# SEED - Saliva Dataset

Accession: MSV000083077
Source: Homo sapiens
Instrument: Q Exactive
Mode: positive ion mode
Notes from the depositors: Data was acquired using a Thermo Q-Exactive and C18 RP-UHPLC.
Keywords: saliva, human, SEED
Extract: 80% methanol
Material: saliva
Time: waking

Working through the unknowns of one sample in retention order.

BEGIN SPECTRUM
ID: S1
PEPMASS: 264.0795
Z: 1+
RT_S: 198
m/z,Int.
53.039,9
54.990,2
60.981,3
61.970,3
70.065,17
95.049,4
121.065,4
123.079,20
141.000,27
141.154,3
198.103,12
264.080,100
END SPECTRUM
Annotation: [M+H]+ of C12H13N3O2S; best candidate, uncertain: N-(4,6-dimethylpyrimidin-2-yl)benzenesulfonamide, Cc1cc(C)nc(NS(=O)(=O)c2ccccc2)n1.
Candidates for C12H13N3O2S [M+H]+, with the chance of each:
  N-(4,6-dimethylpyrimidin-2-yl)benzenesulfonamide, Cc1cc(C)nc(NS(=O)(=O)c2ccccc2)n1, p=65%
  not listed, p=35%

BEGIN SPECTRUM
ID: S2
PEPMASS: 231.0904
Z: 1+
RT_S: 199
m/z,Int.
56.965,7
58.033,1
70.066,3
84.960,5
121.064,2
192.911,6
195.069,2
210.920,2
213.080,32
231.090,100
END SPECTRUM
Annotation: Neutral losses: H2O to 213.080. By mass alone: 70.066 C4H8N+.

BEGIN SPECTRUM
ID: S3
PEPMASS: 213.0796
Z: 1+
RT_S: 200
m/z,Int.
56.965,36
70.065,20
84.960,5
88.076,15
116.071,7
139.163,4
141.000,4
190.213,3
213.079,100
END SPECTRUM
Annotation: By mass alone: 70.065 C4H8N+.

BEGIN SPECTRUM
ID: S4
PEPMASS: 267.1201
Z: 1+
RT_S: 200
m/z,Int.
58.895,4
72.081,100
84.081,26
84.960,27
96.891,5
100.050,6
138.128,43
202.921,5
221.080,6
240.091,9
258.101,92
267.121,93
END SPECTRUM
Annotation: By mass alone: 100.050 C3H6N3O+, 84.081 C5H10N+, 72.081 C4H10N+.

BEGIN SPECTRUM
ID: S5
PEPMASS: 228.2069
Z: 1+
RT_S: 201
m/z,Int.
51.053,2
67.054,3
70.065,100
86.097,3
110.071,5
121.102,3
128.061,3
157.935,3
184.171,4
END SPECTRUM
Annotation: Tentative composition C12H26N3O+.

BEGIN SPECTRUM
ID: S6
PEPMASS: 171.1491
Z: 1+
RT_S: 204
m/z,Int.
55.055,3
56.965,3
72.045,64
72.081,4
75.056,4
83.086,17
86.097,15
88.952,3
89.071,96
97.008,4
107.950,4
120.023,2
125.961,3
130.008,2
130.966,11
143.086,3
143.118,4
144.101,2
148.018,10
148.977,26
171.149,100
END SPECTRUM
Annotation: Likely formula C9H18N2O ([M+H]+, ion C9H19N2O+).
Candidates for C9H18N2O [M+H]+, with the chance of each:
  3-Cyclohexyl-1,1-dimethylurea, CN(C)C(=O)NC1CCCCC1, p=49%
  not listed, p=51%

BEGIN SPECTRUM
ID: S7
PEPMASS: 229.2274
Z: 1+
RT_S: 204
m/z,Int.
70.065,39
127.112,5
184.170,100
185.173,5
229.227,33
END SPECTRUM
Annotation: Neutral losses: C2H7N to 184.170. Likely N-[3-(dimethylamino)propyl]octanamide, CCCCCCCC(=O)NCCCN(C)C (C13H28N2O, [M+H]+). Likely class: Fatty Acyls.
Candidates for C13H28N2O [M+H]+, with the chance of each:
  N-[3-(dimethylamino)propyl]octanamide, CCCCCCCC(=O)NCCCN(C)C, p=76%
  not listed, p=24%

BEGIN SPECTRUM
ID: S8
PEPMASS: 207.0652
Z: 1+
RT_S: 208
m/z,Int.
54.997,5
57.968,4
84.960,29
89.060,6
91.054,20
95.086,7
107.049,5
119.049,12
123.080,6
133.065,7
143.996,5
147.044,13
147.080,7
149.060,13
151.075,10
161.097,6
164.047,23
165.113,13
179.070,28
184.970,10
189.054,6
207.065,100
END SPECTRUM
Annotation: Neutral losses: H2O to 189.054, CO to 179.070, C2H4O2 to 147.044, C2H2O3 to 133.065. Likely formula C11H10O4 ([M+H]+, ion C11H11O4+).
